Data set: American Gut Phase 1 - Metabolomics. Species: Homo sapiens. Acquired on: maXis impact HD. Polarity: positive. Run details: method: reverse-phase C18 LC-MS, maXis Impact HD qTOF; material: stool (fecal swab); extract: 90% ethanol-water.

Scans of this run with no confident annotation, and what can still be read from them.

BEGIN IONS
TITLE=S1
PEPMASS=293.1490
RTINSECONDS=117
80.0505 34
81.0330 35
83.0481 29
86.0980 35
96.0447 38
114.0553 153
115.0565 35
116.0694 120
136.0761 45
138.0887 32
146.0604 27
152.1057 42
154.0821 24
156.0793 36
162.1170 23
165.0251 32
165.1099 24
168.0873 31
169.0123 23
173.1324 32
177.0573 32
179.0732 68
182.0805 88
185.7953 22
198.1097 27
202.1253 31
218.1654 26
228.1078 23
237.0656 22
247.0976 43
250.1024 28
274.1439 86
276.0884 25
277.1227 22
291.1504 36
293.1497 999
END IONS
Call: Best ion formula, uncertain: C15H21N2O4+. This spectrum alone may not be enough to confirm it.

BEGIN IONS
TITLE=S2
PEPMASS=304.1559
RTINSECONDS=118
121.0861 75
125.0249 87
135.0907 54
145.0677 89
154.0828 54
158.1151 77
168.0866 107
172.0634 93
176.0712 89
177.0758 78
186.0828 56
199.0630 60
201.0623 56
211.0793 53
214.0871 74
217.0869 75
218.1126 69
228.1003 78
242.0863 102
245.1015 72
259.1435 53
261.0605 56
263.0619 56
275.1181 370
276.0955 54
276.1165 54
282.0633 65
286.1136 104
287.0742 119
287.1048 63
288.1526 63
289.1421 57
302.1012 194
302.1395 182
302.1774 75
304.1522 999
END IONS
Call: Unassigned.

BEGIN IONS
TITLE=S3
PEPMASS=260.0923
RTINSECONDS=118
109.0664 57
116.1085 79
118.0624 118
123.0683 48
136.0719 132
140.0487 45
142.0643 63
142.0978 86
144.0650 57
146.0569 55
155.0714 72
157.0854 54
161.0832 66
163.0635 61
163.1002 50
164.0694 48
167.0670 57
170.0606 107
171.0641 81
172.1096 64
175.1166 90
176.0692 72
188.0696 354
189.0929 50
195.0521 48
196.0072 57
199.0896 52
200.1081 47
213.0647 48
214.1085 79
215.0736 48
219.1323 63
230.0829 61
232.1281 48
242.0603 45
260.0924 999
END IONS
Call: Best ion formula, uncertain: C14H14NO4+. A better scan would help confirm this.

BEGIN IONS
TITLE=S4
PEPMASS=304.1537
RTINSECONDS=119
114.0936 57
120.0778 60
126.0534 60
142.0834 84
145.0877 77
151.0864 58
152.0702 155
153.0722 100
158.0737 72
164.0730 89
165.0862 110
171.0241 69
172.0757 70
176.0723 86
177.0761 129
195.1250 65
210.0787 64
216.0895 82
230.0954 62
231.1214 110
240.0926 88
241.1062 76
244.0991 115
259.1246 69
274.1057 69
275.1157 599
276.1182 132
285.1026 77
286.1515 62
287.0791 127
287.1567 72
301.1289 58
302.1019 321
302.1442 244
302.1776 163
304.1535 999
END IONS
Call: Best ion formula, uncertain: C17H22NO4+.

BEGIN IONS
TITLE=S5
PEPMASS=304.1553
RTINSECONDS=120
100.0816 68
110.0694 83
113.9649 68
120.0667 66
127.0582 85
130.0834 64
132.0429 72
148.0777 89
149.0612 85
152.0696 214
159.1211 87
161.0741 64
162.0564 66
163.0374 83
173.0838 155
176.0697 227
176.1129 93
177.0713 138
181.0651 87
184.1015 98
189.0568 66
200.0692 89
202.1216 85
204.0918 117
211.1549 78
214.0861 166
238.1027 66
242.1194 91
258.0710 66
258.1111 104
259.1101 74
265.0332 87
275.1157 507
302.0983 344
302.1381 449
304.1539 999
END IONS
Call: Best ion formula, uncertain: C17H22NO4+. A better scan would help confirm this.

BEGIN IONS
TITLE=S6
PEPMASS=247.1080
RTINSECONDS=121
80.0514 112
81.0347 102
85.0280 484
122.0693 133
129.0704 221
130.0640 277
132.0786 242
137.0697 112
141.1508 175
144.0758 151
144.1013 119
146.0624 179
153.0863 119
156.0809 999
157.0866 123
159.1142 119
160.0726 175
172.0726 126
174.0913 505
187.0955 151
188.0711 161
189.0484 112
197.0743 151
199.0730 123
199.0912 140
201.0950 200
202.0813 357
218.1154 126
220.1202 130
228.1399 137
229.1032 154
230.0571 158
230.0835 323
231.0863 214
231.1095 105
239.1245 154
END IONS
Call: By mass alone: 156.0809 C11H10N+, 85.0280 C4H5O2+. Tentative formulas, best first: C13H15N2O3+ (score 0.23, explains 24%).

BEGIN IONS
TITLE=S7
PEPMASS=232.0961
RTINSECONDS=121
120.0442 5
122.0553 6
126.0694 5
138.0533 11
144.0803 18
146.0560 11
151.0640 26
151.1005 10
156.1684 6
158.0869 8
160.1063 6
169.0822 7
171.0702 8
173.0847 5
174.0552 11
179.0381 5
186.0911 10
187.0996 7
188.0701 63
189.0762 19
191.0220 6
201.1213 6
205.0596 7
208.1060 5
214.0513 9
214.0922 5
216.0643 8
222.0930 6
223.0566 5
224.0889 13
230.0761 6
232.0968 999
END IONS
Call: Best ion formula, uncertain: C13H14NO3+.

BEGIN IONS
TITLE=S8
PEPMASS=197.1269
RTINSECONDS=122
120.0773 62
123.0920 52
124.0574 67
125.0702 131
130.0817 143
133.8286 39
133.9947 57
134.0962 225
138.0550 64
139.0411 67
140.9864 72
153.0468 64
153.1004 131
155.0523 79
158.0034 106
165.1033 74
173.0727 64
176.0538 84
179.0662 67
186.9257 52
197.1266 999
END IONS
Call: By mass alone: 138.0550 C7H8NO2+, 134.0962 C9H12N+, 123.0920 C7H11N2+.
